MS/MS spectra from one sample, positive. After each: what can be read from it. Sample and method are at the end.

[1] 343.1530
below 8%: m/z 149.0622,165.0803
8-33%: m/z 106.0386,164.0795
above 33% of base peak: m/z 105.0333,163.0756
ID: [M+H]+ of C20H22O5; best candidate, uncertain: Di(propylene glycol) dibenzoate, CC(COCC(C)OC(=O)c1ccccc1)OC(=O)c1ccccc1. Likely class: Benzene and substituted derivatives. Confidence 0.61. tR 0.1 min.
Chance of each structure for C20H22O5 [M+H]+: Di(propylene glycol) dibenzoate, CC(COCC(C)OC(=O)c1ccccc1)OC(=O)c1ccccc1 (61%) | 2-(2-benzoyloxypropoxy)propyl benzoate, CC(COC(=O)c1ccccc1)OCC(C)OC(=O)c1ccccc1 (11%) | 3-(3-benzoyloxypropoxy)propyl benzoate, O=C(OCCCOCCCOC(=O)c1ccccc1)c1ccccc1 (10%) | 2-(1-benzoyloxypropan-2-yloxy)propyl benzoate, CC(COC(=O)c1ccccc1)OC(C)COC(=O)c1ccccc1 (9%) | none of these (9%)
Peaks: 163.0756 C10H11O2+ | 105.0333 C7H5O+

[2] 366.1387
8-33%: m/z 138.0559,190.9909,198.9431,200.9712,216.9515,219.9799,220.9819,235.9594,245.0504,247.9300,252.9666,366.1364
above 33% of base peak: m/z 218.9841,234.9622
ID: The ion is C14H24NO10+. A better scan would help confirm this. Much of the strong signal is not assigned to this ion. tR 0.2 min.

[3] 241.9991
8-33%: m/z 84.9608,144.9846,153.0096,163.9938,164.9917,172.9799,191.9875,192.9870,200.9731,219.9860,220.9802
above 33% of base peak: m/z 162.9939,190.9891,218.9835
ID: Likely inorganic or metal-containing ion. Confidence 0.80. tR 0.2 min.

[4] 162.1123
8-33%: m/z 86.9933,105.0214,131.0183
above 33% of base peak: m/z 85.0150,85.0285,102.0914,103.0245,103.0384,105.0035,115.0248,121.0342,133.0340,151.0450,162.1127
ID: The ion is C7H16NO3+. Much of the strong signal is not assigned to this ion. tR 0.3 min.

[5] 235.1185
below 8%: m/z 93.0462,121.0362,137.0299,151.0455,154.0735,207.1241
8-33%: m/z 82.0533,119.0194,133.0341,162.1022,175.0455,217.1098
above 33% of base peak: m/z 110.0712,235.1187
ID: Likely Cyclo(his-pro), O=C1C(Cc2cnc[nH]2)N=C(O)C2CCCN12 (C11H14N4O2, [M+H]+). Likely class: Carboxylic acids and derivatives. A better scan would help confirm this. Confidence 0.76. tR 0.3 min.
Chance of each structure for C11H14N4O2 [M+H]+: Cyclo(his-pro), O=C1C(Cc2cnc[nH]2)N=C(O)C2CCCN12 (76%) | none of these (24%)
Peaks: 235.1187 precursor | 207.1241 C10H15N4O+ | 162.1022 C9H12N3+ | 110.0712 C5H8N3+ histidine immonium

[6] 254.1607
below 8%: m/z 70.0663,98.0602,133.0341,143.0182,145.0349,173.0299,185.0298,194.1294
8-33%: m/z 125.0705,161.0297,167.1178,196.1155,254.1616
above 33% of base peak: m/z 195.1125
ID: [M+H]+ of C11H19N5O2; a weak lead is Verpacamide A, NC(N)=NCCCC1NC(=O)C2CCCN2C1=O or something close to it. A better scan would help confirm this. Confidence 0.54. tR 0.3 min.
Chance of each structure for C11H19N5O2 [M+H]+: Verpacamide A, NC(N)=NCCCC1NC(=O)C2CCCN2C1=O (54%) | none of these (46%)
Peaks: 254.1616 precursor | 195.1125 C10H15N2O2+ | 194.1294 C10H16N3O+ | 167.1178 C9H15N2O+ | 125.0705 C6H9N2O+ | 98.0602 C5H8NO+

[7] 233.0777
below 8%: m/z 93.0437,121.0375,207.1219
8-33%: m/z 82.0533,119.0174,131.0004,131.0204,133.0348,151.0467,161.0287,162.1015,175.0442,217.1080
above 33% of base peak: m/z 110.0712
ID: The ion is C11H14NaO4+. Another ion of the same compound would help confirm this. tR 0.3 min.

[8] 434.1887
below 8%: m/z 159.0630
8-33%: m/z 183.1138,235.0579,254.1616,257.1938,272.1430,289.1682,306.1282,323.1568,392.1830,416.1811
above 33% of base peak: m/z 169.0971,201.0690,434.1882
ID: Likely formula C17H31N5O4S2 ([M+H]+, ion C17H32N5O4S2+). A better scan would help confirm this. Confidence 0.80. tR 0.4 min.
Peaks: 434.1882 precursor | 323.1568 C12H27N4O2S2+ | 289.1682 C12H25N4O2S+ | 272.1430 C12H22N3O2S+ | 254.1616 C11H20N5O2+ | 169.0971 C8H13N2O2+

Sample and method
Sample origin: Homo sapiens
Instrument: maXis
Study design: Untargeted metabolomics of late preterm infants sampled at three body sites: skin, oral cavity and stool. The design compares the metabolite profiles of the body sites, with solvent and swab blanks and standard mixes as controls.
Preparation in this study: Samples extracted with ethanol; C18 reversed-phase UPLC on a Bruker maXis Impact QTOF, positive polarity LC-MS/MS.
Material: feces
Clinical group: healthy late preterm infant
Method: C18 RP-UPLC maXis Impact positive mode
Tags: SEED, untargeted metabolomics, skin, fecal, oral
